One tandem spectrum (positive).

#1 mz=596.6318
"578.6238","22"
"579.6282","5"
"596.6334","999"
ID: Ion C39H82NO2+, likely [M+H]+ of C39H81NO2; structure open. This scan alone may not settle the call. tR 61.1 min.
Annotated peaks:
m/z 578.6238 C39H80NO+ (loss of H2O)
m/z 596.6334 precursor

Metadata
Sample origin: Homo sapiens
Acquired on: LTQ Orbitrap Velos
Study design: Primary human microvascular endothelial cells were infected with icMERS-CoV or mock-treated, and lipids were profiled over a 0 to 48 h time course. The design compares infected cells with time-matched mock controls to capture the host lipidome response.
Treatment: icMERS-CoV infection
Material: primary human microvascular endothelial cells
Time: 24 h
Extract: MPLEx chloroform phase (lipids)
Method: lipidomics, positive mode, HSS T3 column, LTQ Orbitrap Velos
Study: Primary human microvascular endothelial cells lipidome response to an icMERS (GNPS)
Keywords: omics, lipidomics, MERS-CoV
